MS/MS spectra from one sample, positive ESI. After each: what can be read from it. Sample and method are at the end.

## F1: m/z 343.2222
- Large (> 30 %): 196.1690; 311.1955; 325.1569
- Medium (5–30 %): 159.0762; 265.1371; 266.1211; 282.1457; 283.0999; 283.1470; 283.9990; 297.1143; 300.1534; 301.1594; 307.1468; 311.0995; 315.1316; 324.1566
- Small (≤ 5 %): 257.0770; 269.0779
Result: Peaks explained: 311.1955 C16H27N2O4+, 196.1690 C12H22NO+. Tentative composition C17H31N2O5+. Retention 227 s.

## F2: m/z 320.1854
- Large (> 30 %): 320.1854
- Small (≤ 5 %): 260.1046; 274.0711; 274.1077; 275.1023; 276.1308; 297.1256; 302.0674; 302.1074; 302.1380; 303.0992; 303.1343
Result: Tentative composition C18H26NO4+. The call may need more than this one scan. Retention 85 s.

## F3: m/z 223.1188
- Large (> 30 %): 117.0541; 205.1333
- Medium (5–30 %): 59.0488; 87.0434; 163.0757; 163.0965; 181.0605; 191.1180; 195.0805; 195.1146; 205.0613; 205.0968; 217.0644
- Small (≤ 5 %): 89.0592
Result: Small ions: 117.0541 C5H9O3+, 87.0434 C4H7O2+, 59.0488 C3H7O+. Retention 166 s.

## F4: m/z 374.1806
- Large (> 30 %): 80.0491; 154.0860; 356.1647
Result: Fragment formulas: 154.0860 C8H12NO2+, 80.0491 C5H6N+. Tentative composition C17H28NO8+. Retention 182 s.
Structure candidates for C17H27NO8 [M+H]+, most likely first: 0.07 CC1(C)C(=O)OC2CCN3CC(O)C(O)(COC(=O)C(C)(O)C1(C)O)C23 (in silico); 0.05 CC(=O)OC1CC[N+]2([O-])CC=C(COC(=O)C(O)(C(C)O)C(C)(C)O)C12; 0.88 other

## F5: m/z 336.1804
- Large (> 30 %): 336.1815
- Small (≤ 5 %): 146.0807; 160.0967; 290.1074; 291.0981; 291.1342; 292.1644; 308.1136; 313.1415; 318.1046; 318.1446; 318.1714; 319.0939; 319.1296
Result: Small ions: 160.0967 C7H14NO3+, 146.0807 C6H12NO3+. Retention 87 s.

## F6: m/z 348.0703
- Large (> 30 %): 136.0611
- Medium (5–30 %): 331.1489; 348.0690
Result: [M+H]+ of C10H14N5O7P, probably adenosine 5'-monophosphate, Nc1ncnc2c1ncn2C1OC(COP(=O)(O)O)C(O)C1O. Likely class: Purine nucleotides. Retention 52 s.
Structure candidates for C10H14N5O7P [M+H]+, most likely first: 0.78 adenosine 5'-monophosphate, Nc1ncnc2c1ncn2C1OC(COP(=O)(O)O)C(O)C1O; 0.05 2'-Adenylic acid, Nc1ncnc2c1ncn2C1OC(CO)C(O)C1OP(=O)(O)O; 0.04 3'-AMP, Nc1ncnc2c1ncn2C1OC(CO)C(OP(=O)(O)O)C1O; 0.03 7-(5-O-phosphono-ribofuranosyl)-7H-purin-2-amine, N=c1nc2ncn(C3OC(COP(=O)(O)O)C(O)C3O)c2c[nH]1; 0.10 other

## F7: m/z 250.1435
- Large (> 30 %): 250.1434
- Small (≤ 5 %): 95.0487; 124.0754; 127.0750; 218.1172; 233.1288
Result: Main product ions: 218.1172 C13H16NO2+, 127.0750 C7H11O2+, 124.0754 C7H10NO+, 95.0487 C6H7O+. Tentative composition C14H20NO3+. Retention 174 s.

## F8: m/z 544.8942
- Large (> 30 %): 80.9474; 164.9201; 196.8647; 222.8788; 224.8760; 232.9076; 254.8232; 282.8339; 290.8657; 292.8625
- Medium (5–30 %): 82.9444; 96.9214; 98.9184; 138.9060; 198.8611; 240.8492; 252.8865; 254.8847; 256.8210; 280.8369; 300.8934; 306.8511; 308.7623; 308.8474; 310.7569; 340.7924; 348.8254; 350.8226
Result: Reads as inorganic or metal-containing ion. Retention 36 s.

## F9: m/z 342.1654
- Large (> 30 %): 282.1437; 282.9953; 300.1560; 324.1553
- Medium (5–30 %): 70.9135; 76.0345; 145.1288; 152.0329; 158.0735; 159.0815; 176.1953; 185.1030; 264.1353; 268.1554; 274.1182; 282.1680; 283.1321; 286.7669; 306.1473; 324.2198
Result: Tentative formulas, best first: C15H24N3O6+ (42% of fragment height). The first would be C15H23N3O6 as [M+H]+. Mass differences fit C2H4O2 to 282.1437. Retention 228 s.

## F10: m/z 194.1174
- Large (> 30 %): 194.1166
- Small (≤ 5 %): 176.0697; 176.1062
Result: Tentative composition C11H16NO2+. Another ion of the same compound would help confirm this. Retention 41 s.

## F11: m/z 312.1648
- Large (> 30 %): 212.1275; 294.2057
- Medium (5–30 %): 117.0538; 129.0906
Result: Small ions: 129.0906 C7H13O2+, 117.0538 C5H9O3+. Retention 249 s.

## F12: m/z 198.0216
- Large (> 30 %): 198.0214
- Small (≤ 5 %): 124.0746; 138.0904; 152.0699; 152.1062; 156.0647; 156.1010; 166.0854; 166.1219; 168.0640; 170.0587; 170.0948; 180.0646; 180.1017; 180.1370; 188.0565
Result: No annotation. Retention 140 s.

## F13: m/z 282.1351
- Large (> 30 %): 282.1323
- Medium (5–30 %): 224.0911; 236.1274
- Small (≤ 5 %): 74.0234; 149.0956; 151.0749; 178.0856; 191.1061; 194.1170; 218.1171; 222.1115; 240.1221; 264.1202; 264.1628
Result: Small ions: 151.0749 C9H11O2+, 149.0956 C10H13O+, 74.0234 C2H4NO2+. Retention 44 s.

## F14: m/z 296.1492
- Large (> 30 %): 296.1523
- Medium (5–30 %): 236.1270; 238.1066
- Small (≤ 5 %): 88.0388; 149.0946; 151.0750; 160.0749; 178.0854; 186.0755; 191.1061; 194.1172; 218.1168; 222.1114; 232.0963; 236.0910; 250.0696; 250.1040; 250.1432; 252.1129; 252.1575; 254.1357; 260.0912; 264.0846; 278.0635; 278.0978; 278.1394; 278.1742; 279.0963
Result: Tentative formulas, best first: C15H22NO5+ (55% of fragment height). The first would be C15H21NO5 as [M+H]+. Mass differences fit C2H4O2 to 236.1270. Small ions: 151.0750 C9H11O2+, 88.0388 C3H6NO2+. Retention 106 s.

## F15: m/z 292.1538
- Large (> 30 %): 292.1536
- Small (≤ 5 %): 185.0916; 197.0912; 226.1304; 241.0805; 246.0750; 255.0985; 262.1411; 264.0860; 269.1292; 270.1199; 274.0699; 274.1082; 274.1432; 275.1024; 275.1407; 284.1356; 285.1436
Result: Composition C16H22NO4+; not identified further. A better scan would help confirm this. Retention 76 s.

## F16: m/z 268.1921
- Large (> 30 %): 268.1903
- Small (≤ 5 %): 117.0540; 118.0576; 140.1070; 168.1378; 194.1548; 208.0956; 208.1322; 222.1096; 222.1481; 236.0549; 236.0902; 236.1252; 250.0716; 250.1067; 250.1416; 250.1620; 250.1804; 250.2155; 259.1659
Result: Mass differences fit H2O to 250.1804. Small ions: 168.1378 C10H18NO+, 140.1070 C8H14NO+. Retention 190 s.

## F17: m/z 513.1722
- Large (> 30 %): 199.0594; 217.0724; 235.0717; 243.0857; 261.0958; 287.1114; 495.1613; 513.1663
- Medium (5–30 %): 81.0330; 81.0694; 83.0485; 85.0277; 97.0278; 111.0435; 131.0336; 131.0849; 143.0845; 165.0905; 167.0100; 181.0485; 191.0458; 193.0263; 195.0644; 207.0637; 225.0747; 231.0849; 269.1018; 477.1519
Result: Mass differences fit H2O to 495.1613. Small ions: 165.0905 C10H13O2+, 131.0336 C5H7O4+, 83.0485 C5H7O+. Retention 88 s.

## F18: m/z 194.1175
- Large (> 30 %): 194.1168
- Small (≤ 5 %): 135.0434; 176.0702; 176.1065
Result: Assigned ions: 176.1065 C11H14NO+, 135.0434 C8H7O2+. C11H16NO2+; most likely C11H15NO2 as [M+H]+. No structure assigned. Retention 82 s.

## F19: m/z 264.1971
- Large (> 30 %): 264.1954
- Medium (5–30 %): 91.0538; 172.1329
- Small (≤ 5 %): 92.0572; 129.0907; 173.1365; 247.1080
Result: Small ions: 172.1329 C9H18NO2+, 129.0907 C7H13O2+, 91.0538 C7H7+. Commonly read as 91.0538 (benzyl or tropylium), though other structures fit. Retention 253 s.

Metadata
Instrument: LTQ Orbitrap Elite
Sample: method: positive mode DDA LC-MS/MS, LTQ Orbitrap Elite; run type: standard
Title: Scripps Diel Pier Study 2022 DOM Positive Mode
Repository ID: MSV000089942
